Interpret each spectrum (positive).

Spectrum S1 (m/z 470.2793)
mz[69.0699]=5 "C5H9+"; mz[72.0807]=6 "C4H10N+"; mz[171.0761]=6; mz[230.0960]=4 "C17H12N+"; mz[232.1117]=100 "C17H14N+"; mz[233.1152]=11; mz[244.1118]=8 "C18H14N+"; mz[245.1192]=4; mz[246.1273]=16 "C18H16N+"; mz[300.1741]=56 "C22H22N+"; mz[301.1776]=8; mz[402.2168]=18 "C25H28N3O2+ (C5H8 lost)"; mz[414.2168]=16 "C26H28N3O2+ (C4H8 lost)"; mz[470.2788]=19 "C30H36N3O2+ (precursor)"
Identity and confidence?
Ion C30H36N3O2+, likely [M+H]+ of C30H35N3O2; structure open. (p = 0.79). It comes off at 7.1 min.

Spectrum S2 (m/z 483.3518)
mz[69.0699]=6 "C5H9+"; mz[84.0443]=36 "C4H6NO+"; mz[86.0963]=100 "C5H12N+"; mz[143.0813]=19 "C6H11N2O2+"; mz[156.1381]=5 "C9H18NO+"; mz[163.0727]=9; mz[170.1537]=4; mz[171.0761]=94 "C7H11N2O3+"; mz[172.0797]=4; mz[200.2006]=10 "C12H26NO+"; mz[284.1597]=10 "C13H22N3O4+"; mz[313.2845]=43 "C18H37N2O2+"; mz[314.2878]=5; mz[439.3171]=12 "C24H43N2O5+ (CH4N2 lost)"
Identity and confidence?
Tentative composition C25H47N4O5+. (p = 0.70). It comes off at 7.1 min.

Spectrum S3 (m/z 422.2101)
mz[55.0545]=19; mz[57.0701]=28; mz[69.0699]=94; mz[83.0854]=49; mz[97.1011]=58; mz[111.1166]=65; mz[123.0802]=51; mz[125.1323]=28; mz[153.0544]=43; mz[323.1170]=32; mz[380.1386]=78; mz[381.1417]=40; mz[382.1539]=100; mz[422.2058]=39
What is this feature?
By mass alone: 153.0544 C8H9O3+, 125.1323 C9H17+, 123.0802 C8H11O+, 111.1166 C8H15+, 97.1011 C7H13+, 83.0854 C6H11+, 69.0699 C5H9+, 57.0701 C4H9+, 55.0545 C4H7+. It comes off at 7.1 min.

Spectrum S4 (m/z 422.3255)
mz[57.0701]=7 "C4H9+"; mz[69.0698]=25 "C5H9+"; mz[83.0854]=12 "C6H11+"; mz[97.1010]=15 "C7H13+"; mz[111.1166]=17 "C8H15+"; mz[123.0802]=100 "C8H11O+"; mz[125.1322]=8 "C9H17+"; mz[153.0543]=7 "C8H9O3+"; mz[323.1170]=12; mz[351.1117]=14; mz[381.1415]=28; mz[382.1538]=83; mz[390.2994]=11 "C24H40NO3+ (CH4O lost)"; mz[422.3249]=8 "C25H44NO4+ (precursor)"
What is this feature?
Tentative composition C25H44NO4+. (p = 0.78). It comes off at 7.2 min.

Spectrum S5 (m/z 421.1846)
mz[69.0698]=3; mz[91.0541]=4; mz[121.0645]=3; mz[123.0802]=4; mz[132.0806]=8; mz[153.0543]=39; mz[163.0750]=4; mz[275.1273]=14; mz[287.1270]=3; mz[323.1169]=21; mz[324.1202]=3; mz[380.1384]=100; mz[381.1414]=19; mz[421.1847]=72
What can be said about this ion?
Ion C22H29O8+, likely [M+H]+ of C22H28O8; structure open. Some main peaks are unassigned, so the spectrum may be mixed. It comes off at 7.3 min.

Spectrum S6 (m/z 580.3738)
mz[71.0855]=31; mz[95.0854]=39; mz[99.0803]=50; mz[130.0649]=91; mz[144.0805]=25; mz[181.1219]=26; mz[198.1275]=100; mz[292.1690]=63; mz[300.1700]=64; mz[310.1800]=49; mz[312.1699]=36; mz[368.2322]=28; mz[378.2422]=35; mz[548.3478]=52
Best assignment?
Neutral losses: CH4O to 548.3478. By mass alone: 144.0805 C10H10N+, 130.0649 C9H8N+, 99.0803 C6H11O+, 95.0854 C7H11+, 71.0855 C5H11+. Tentative formulas, best first: C34H50N3O5+ (score 0.27, explains 100%). It comes off at 7.3 min.

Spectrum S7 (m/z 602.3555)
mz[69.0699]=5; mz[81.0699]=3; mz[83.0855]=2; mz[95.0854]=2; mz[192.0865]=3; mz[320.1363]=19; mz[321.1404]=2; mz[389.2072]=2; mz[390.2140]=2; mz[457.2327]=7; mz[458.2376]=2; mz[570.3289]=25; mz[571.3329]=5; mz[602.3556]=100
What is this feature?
Neutral losses: CH4O to 570.3289. By mass alone: 95.0854 C7H11+, 83.0855 C6H11+, 81.0699 C6H9+, 69.0699 C5H9+. It comes off at 7.4 min.

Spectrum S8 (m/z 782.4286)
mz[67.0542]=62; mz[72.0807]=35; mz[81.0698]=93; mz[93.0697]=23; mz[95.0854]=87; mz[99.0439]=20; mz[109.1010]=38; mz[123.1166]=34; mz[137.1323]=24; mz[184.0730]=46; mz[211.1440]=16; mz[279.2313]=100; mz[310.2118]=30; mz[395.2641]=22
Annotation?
By mass alone: 137.1323 C10H17+, 123.1166 C9H15+, 109.1010 C8H13+, 99.0439 C5H7O2+, 95.0854 C7H11+, 93.0697 C7H9+, 81.0698 C6H9+, 72.0807 C4H10N+, 67.0542 C5H7+. It comes off at 7.4 min.

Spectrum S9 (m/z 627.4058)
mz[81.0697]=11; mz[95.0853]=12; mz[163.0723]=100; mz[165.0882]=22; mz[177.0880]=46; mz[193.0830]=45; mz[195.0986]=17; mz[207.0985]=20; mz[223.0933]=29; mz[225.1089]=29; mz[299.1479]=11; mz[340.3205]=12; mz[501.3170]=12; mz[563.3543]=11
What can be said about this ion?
By mass alone: 95.0853 C7H11+, 81.0697 C6H9+. It comes off at 7.4 min.

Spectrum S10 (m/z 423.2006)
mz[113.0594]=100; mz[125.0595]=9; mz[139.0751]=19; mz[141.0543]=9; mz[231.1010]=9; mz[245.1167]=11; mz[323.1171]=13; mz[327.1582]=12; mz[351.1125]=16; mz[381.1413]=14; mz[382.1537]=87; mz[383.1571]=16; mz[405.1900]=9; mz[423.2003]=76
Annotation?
Ion C22H31O8+, likely [M+H]+ of C22H30O8; structure open. It comes off at 7.6 min.

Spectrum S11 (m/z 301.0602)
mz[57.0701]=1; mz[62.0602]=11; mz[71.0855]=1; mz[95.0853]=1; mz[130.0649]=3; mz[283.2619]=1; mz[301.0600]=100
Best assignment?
By mass alone: 130.0649 C9H8N+, 71.0855 C5H11+, 62.0602 C2H8NO+, 57.0701 C4H9+. Tentative formulas, best first: C10H13N4O5S+ (score 0.19, explains 87%). It comes off at 7.6 min.

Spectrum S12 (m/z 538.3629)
mz[69.0698]=41 "C5H9+"; mz[93.0698]=29 "C7H9+"; mz[95.0853]=69 "C7H11+"; mz[121.1010]=43 "C9H13+"; mz[130.0649]=78 "C9H8N+"; mz[139.1115]=57 "C9H15O+"; mz[144.0806]=23 "C10H10N+"; mz[171.1377]=27 "C10H19O2+"; mz[198.1274]=100 "C14H16N+"; mz[250.1585]=26 "C18H20N+"; mz[300.1699]=61 "C17H22N3O2+"; mz[312.1700]=38 "C18H22N3O2+"; mz[368.2319]=50 "C22H30N3O2+"; mz[506.3358]=19 "C31H44N3O3+ (CH4O lost)"
Annotation?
Tentative composition C32H48N3O4+. (p = 0.89). It comes off at 7.6 min.

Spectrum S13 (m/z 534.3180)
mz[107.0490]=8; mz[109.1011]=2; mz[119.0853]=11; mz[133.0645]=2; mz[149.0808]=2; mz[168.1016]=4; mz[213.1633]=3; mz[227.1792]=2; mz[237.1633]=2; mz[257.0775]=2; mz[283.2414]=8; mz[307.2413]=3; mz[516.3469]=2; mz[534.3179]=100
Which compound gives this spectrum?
Tentative formulas, best first: C26H49NO8P+ (score 0.73, explains 89%). Top candidate: [M+H]+ of C26H48NO8P. Under C26H49NO8P+: fragment formulas: 307.2413 C23H31+, 283.2414 C21H31+, 257.0775 C8H18O7P+, 237.1633 C18H21+, 227.1792 C17H23+, 213.1633 C16H21+, 168.1016 C9H14NO2+, 149.0808 C6H13O4+, 133.0645 C9H9O+, 119.0853 C9H11+, 109.1011 C8H13+, 107.0490 C7H7O+. It comes off at 7.7 min.

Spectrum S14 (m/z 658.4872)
mz[67.0542]=67 "C5H7+"; mz[71.0855]=26 "C5H11+"; mz[79.0541]=25 "C6H7+"; mz[81.0698]=100 "C6H9+"; mz[93.0697]=38 "C7H9+"; mz[95.0854]=87 "C7H11+"; mz[99.0803]=29 "C6H11O+"; mz[107.0854]=26 "C8H11+"; mz[109.1010]=37 "C8H13+"; mz[123.1166]=27 "C9H15+"; mz[139.1115]=27 "C9H15O+"; mz[151.1115]=28 "C10H15O+"; mz[277.2157]=45 "C18H29O2+"; mz[279.2313]=75 "C18H31O2+"
What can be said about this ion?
Tentative composition C36H68NO9+. This ion alone may not settle the call. (p = 0.87). It comes off at 7.8 min.

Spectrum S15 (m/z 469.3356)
mz[69.0699]=19 "C5H9+"; mz[72.0807]=64 "C4H10N+"; mz[83.0854]=8 "C6H11+"; mz[84.0442]=40 "C4H6NO+"; mz[86.0963]=8 "C5H12N+"; mz[143.0813]=25 "C6H11N2O2+"; mz[171.0760]=100 "C7H11N2O3+"; mz[200.2006]=14 "C12H26NO+"; mz[267.1739]=8; mz[270.1441]=10 "C12H20N3O4+"; mz[299.2686]=43 "C17H35N2O2+"; mz[391.2982]=8; mz[409.3098]=7; mz[469.3327]=19 "C24H45N4O5+ (precursor)"
Identity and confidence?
Tentative composition C24H45N4O5+. (p = 0.73). It comes off at 7.9 min.
Structure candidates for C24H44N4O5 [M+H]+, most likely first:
  CCCCCCCCCCCC(=O)NC(=O)C(NC(=O)C(CCC(N)=O)NC(C)=O)C(C)C (in silico) (0.12)
  other (0.88)

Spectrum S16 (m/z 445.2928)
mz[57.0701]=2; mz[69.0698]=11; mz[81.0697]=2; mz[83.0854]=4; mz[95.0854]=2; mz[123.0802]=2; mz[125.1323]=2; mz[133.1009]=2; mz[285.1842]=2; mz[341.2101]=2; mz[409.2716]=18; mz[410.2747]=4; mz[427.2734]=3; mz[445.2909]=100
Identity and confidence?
Neutral losses: 2 H2O to 409.2716. By mass alone: 133.1009 C10H13+, 125.1323 C9H17+, 123.0802 C8H11O+, 95.0854 C7H11+, 83.0854 C6H11+, 81.0697 C6H9+, 69.0698 C5H9+, 57.0701 C4H9+. It comes off at 8.0 min.

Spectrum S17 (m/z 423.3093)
mz[67.0542]=21 "C5H7+"; mz[79.0541]=19 "C6H7+"; mz[81.0698]=40 "C6H9+"; mz[95.0854]=40 "C7H11+"; mz[109.1010]=30 "C8H13+"; mz[111.0803]=18 "C7H11O+"; mz[113.0595]=32 "C6H9O2+"; mz[123.1166]=19 "C9H15+"; mz[125.0595]=35 "C7H9O2+"; mz[130.0649]=34; mz[143.0700]=45 "C7H11O3+"; mz[245.2260]=46 "C18H29+"; mz[263.2365]=100 "C18H31O+"; mz[382.1538]=56
What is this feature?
Tentative composition C25H43O5+. (p = 0.63). It comes off at 8.1 min.

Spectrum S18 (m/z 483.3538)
mz[60.0445]=3; mz[69.0699]=4 "C5H9+"; mz[84.0443]=36 "C4H6NO+"; mz[86.0963]=100 "C5H12N+"; mz[129.0657]=3; mz[143.0813]=19 "C6H11N2O2+"; mz[171.0761]=74 "C7H11N2O3+"; mz[172.0797]=3; mz[200.2006]=10 "C12H26NO+"; mz[284.1600]=6 "C13H22N3O4+"; mz[313.2843]=49 "C18H37N2O2+"; mz[314.2874]=5; mz[356.2267]=4; mz[357.2306]=4
What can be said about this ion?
Tentative composition C25H47N4O5+. (p = 0.70). It comes off at 8.1 min.

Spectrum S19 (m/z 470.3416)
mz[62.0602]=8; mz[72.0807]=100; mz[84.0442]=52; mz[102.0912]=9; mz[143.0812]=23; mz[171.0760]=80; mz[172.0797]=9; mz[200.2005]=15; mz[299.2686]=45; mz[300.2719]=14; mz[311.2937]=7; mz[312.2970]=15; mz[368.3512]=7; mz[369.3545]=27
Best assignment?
By mass alone: 171.0760 C7H11N2O3+, 143.0812 C6H11N2O2+, 102.0912 C5H12NO+, 84.0442 C4H6NO+, 72.0807 C4H10N+, 62.0602 C2H8NO+. It comes off at 8.1 min.

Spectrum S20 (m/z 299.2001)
mz[62.0601]=9; mz[69.0699]=17 "C5H9+"; mz[72.0807]=23; mz[83.0854]=8 "C6H11+"; mz[95.0853]=9 "C7H11+"; mz[97.1010]=6 "C7H13+"; mz[130.0649]=80; mz[155.0852]=25 "C12H11+"; mz[157.1009]=100 "C12H13+"; mz[158.1042]=7; mz[249.1633]=43 "C19H21+ (CH6O2 lost)"; mz[259.0595]=9; mz[267.1739]=53 "C19H23O+ (CH4O lost)"; mz[299.1996]=18 "C20H27O2+ (precursor)"
Which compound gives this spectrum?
Tentative composition C20H27O2+. (p = 0.82). It comes off at 8.1 min.

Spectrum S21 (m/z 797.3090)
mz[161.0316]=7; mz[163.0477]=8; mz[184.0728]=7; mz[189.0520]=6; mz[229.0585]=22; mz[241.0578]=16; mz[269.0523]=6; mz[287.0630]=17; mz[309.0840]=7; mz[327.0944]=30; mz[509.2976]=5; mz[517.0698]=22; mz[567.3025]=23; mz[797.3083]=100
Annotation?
Unknown. It comes off at 8.2 min.

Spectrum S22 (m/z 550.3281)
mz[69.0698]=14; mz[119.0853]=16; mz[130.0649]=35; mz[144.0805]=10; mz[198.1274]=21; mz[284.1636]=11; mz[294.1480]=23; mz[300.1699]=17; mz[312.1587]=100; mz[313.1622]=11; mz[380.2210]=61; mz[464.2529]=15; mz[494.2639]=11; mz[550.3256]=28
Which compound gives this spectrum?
By mass alone: 144.0805 C10H10N+, 130.0649 C9H8N+, 119.0853 C9H11+, 69.0698 C5H9+. It comes off at 8.2 min.

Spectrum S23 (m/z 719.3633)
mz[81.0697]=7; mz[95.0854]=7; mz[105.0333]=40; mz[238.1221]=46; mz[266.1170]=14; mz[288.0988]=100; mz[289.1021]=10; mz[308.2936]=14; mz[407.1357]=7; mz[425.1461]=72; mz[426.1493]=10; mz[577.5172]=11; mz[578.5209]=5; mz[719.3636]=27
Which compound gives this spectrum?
By mass alone: 95.0854 C7H11+, 81.0697 C6H9+. It comes off at 8.2 min.

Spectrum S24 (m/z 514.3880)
mz[69.0699]=49 "C5H9+"; mz[74.0236]=14 "C2H4NO2+"; mz[81.0698]=11 "C6H9+"; mz[83.0854]=20 "C6H11+"; mz[88.0392]=26 "C3H6NO2+"; mz[116.0341]=17 "C4H6NO3+"; mz[134.0446]=100 "C4H8NO4+"; mz[197.0806]=37 "C10H13O4+"; mz[198.0839]=16; mz[275.1173]=11; mz[276.1207]=16; mz[381.3506]=15 "C28H45+"; mz[474.2582]=16; mz[496.2055]=15
What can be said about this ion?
Ion C32H52NO4+, likely [M+H]+ of C32H51NO4; structure open. (p = 0.89). It comes off at 8.3 min.

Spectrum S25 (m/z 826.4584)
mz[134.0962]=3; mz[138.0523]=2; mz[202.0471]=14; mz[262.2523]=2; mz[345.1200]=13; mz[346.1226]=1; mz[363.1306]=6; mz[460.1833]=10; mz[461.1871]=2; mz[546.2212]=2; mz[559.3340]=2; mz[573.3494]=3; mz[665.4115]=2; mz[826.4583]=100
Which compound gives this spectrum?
By mass alone: 134.0962 C9H12N+. It comes off at 8.3 min.

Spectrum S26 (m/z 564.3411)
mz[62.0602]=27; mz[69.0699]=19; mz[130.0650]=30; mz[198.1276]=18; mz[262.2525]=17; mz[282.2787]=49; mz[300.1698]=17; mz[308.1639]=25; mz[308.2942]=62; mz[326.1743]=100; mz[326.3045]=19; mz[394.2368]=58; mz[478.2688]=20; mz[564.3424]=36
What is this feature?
By mass alone: 130.0650 C9H8N+, 69.0699 C5H9+, 62.0602 C2H8NO+. It comes off at 8.4 min.

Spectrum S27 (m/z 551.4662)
mz[57.0701]=37 "C4H9+"; mz[67.0542]=34 "C5H7+"; mz[71.0854]=64 "C5H11+"; mz[81.0698]=61 "C6H9+"; mz[83.0854]=34 "C6H11+"; mz[85.1010]=23 "C6H13+"; mz[93.0697]=29 "C7H9+"; mz[95.0853]=61 "C7H11+"; mz[99.0803]=37 "C6H11O+"; mz[109.1010]=26 "C8H13+"; mz[149.1322]=28 "C11H17+"; mz[177.1270]=100 "C12H17O+"; mz[195.1376]=34 "C12H19O2+"; mz[277.2156]=46 "C18H29O2+"
Annotation?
Tentative composition C34H63O5+. This spectrum alone may not be enough to confirm it. (p = 0.56). It comes off at 8.4 min.

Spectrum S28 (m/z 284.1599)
mz[57.0701]=4 "C4H9+"; mz[60.0446]=6 "C2H6NO+"; mz[69.0699]=6 "C5H9+"; mz[81.0698]=5 "C6H9+"; mz[84.0443]=69 "C4H6NO+"; mz[86.0963]=59 "C5H12N+"; mz[95.0853]=5 "C7H11+"; mz[129.0656]=5 "C5H9N2O2+"; mz[135.1168]=4 "C10H15+"; mz[143.0813]=38 "C6H11N2O2+"; mz[144.0803]=5 "C10H10N+"; mz[147.1165]=4 "C11H15+"; mz[171.0762]=100 "C7H11N2O3+"; mz[201.1634]=4
What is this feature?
Tentative composition C13H22N3O4+. (p = 0.58). It comes off at 8.4 min.

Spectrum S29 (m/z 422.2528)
mz[55.0545]=21 "C4H7+"; mz[57.0701]=29 "C4H9+"; mz[69.0698]=100 "C5H9+"; mz[71.0854]=13 "C5H11+"; mz[83.0854]=49 "C6H11+"; mz[85.1010]=13 "C6H13+"; mz[97.1010]=58 "C7H13+"; mz[111.1166]=61 "C8H15+"; mz[125.1323]=22 "C9H17+"; mz[381.1414]=21; mz[382.1538]=63; mz[404.2422]=99 "C23H34NO5+ (H2O lost)"; mz[405.2451]=14; mz[422.2525]=44 "C23H36NO6+ (precursor)"
Best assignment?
Tentative composition C23H36NO6+. (p = 0.82). It comes off at 8.4 min.
Structure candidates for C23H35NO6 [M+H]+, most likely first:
  CCCCCCC(C)CC(C)C=CC(=O)NC1CC2(OC1O)C1OC1C(=O)C1OC12 (0.18)
  other (0.82)

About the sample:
Species named by the depositors: Alternaria
MS platform: Q Exactive
Study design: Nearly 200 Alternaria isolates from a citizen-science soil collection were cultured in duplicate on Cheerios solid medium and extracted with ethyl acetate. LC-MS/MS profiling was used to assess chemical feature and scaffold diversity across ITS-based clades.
Time: 3 weeks
Material: fungal culture extract
Extract: ethyl acetate
Method: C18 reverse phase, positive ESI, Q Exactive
Study: Chemical and Genetic Fungal Diversity
